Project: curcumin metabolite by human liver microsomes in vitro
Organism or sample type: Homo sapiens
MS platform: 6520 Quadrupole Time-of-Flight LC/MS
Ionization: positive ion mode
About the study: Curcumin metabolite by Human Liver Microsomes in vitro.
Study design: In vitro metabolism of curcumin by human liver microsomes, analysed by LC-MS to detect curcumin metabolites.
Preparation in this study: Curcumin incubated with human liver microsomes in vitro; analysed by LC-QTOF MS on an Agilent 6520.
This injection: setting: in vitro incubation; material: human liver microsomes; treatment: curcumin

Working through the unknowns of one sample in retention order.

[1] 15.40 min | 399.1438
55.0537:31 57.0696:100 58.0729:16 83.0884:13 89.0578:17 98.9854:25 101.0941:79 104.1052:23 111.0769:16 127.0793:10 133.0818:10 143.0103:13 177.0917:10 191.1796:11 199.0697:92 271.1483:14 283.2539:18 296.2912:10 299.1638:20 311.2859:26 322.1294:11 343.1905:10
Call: Best ion formula, uncertain: C22H23O7+. This scan alone may not settle the call. Much of the strong signal is not assigned to this ion.

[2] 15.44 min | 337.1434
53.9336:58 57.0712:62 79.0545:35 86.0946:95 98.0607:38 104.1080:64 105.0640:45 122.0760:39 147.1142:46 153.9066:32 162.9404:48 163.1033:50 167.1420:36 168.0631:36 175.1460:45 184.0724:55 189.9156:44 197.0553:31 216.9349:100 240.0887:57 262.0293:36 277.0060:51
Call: By mass alone: 98.0607 C5H8NO+, 79.0545 C6H7+. No formula scored well. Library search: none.

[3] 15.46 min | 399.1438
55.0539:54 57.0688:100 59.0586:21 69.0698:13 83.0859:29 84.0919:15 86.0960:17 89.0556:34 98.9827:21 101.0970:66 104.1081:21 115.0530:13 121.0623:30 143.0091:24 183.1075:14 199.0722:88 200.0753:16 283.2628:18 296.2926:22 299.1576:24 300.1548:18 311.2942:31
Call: By mass alone: 86.0960 C5H12N+, 83.0859 C6H11+, 69.0698 C5H9+, 57.0688 C4H9+, 55.0539 C4H7+. Often a marker: 86.0960 (leucine or isoleucine immonium); isomers are possible. No formula scored well. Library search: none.

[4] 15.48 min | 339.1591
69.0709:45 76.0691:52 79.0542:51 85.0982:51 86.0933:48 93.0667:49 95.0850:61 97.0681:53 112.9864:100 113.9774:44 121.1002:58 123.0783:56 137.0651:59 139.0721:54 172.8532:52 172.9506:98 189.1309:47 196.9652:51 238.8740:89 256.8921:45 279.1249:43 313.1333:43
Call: Best ion formula, uncertain: C21H23O4+. Much of the strong signal is not assigned to this ion.

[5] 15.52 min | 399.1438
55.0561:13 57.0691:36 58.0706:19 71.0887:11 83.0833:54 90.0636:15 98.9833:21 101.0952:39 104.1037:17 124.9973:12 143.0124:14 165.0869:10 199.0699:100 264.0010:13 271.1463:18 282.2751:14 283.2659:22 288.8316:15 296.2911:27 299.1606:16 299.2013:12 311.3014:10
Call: Best ion formula, uncertain: C22H23O7+. Much of the strong signal is not assigned to this ion.

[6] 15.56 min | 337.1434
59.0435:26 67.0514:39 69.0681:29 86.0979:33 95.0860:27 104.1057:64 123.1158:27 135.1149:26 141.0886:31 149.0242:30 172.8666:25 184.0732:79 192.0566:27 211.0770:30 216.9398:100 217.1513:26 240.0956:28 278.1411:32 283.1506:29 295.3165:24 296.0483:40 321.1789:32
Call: By mass alone: 123.1158 C9H15+, 104.1057 C5H14NO+, 95.0860 C7H11+. Often a marker: 104.1057 (choline); isomers are possible. No formula scored well. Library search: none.

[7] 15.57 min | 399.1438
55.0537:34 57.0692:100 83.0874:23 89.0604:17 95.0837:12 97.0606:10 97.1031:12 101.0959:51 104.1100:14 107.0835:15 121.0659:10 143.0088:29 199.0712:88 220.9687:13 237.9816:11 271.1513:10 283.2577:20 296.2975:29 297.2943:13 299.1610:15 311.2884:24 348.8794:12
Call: Best ion formula, uncertain: C22H23O7+. Much of the strong signal is not assigned to this ion.

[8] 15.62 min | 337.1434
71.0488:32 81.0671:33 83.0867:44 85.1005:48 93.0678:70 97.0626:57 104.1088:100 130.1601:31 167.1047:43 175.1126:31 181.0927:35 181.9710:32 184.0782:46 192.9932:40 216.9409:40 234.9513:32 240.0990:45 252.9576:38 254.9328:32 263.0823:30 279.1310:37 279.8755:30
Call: By mass alone: 85.1005 C6H13+. No formula scored well. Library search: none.

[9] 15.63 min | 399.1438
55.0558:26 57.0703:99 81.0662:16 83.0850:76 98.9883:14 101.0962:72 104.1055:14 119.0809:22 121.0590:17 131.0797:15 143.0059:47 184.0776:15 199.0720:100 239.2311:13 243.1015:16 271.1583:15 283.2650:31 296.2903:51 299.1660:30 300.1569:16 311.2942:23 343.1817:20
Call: By mass alone: 119.0809 C4H11N2O2+, 101.0962 C6H13O+, 83.0850 C6H11+, 57.0703 C4H9+. No formula scored well. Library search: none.

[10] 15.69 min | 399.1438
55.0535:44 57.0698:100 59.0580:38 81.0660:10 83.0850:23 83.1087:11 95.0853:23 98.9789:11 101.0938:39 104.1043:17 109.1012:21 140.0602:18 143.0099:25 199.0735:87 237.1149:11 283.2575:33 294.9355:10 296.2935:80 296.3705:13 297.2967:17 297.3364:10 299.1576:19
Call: Best ion formula, uncertain: C22H23O7+. Much of the strong signal is not assigned to this ion.

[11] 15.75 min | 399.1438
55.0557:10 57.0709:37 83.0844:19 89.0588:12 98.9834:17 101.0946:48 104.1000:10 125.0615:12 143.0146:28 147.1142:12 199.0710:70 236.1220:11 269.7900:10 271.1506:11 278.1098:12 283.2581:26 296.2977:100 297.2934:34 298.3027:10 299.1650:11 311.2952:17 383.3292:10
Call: Best ion formula, uncertain: C22H23O7+. This scan alone may not settle the call. Much of the strong signal is not assigned to this ion.

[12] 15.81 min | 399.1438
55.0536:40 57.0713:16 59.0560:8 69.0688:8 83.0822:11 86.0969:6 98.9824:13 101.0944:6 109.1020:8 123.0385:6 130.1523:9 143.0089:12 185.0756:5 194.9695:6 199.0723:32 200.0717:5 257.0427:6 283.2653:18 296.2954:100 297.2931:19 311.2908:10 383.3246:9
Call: Best ion formula, uncertain: C22H23O7+. Much of the strong signal is not assigned to this ion.

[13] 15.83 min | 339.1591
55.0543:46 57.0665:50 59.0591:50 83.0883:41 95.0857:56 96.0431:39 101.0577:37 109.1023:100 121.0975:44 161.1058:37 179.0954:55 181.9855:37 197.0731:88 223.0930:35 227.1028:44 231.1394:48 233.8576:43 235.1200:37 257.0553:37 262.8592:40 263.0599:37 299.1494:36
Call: By mass alone: 95.0857 C7H11+, 55.0543 C4H7+. No formula scored well. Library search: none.

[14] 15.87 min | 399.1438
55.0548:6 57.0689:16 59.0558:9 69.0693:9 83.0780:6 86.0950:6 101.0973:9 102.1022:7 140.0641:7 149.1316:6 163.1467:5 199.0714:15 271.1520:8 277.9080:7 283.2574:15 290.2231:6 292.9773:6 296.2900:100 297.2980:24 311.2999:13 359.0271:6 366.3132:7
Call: Best ion formula, uncertain: C22H23O7+. This scan alone may not settle the call. Much of the strong signal is not assigned to this ion.

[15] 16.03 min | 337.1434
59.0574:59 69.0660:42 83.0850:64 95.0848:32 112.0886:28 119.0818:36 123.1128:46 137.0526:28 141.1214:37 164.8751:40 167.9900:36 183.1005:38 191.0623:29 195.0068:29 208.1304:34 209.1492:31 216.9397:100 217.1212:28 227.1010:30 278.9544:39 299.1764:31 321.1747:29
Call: By mass alone: 95.0848 C7H11+, 83.0850 C6H11+. No formula scored well. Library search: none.

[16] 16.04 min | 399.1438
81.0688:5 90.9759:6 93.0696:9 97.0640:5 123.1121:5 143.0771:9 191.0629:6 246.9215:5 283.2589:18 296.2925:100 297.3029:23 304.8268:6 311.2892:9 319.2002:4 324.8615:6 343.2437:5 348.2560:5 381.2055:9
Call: By mass alone: 93.0696 C7H9+, 81.0688 C6H9+. No formula scored well. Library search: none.

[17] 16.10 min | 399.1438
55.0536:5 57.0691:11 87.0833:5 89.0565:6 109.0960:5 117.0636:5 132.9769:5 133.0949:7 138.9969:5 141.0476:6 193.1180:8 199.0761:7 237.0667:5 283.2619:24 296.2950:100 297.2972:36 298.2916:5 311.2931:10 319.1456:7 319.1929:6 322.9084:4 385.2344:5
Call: Best ion formula, uncertain: C22H23O7+. Much of the strong signal is not assigned to this ion.

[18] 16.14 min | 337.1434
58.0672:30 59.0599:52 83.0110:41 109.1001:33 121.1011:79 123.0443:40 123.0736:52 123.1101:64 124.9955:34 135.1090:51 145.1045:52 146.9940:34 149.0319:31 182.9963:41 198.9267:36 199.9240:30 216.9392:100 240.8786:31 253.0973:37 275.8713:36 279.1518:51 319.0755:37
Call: By mass alone: 123.0443 C7H7O2+, 121.1011 C9H13+, 109.1001 C8H13+, 59.0599 C2H7N2+. No formula scored well. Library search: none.

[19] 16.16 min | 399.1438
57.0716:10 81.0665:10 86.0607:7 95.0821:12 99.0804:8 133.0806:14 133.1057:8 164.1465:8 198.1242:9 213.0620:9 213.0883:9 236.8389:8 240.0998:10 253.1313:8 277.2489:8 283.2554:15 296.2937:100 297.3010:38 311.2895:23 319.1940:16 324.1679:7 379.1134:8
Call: By mass alone: 99.0804 C6H11O+, 86.0607 C4H8NO+. No formula scored well. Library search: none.

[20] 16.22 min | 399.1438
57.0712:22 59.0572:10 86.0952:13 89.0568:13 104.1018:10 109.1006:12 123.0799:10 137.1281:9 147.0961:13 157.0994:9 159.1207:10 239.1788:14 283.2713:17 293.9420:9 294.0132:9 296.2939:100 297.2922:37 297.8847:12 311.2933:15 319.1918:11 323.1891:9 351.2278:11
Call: By mass alone: 109.1006 C8H13+, 86.0952 C5H12N+. No formula scored well. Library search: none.

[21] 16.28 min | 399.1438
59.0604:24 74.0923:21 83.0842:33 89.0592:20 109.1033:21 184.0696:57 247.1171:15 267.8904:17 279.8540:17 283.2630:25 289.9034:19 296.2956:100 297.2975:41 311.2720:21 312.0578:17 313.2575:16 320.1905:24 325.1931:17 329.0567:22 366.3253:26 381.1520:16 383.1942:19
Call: By mass alone: 89.0592 C4H9O2+, 59.0604 C2H7N2+. Often a marker: 89.0592 (polyethylene glycol unit); isomers are possible. No formula scored well. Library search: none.

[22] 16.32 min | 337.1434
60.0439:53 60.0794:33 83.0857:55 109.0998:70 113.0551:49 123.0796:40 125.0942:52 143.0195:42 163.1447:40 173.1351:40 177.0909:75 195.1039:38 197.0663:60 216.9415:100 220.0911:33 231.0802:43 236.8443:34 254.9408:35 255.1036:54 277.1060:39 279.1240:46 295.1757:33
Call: By mass alone: 83.0857 C6H11+, 60.0439 C2H6NO+. No formula scored well. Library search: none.
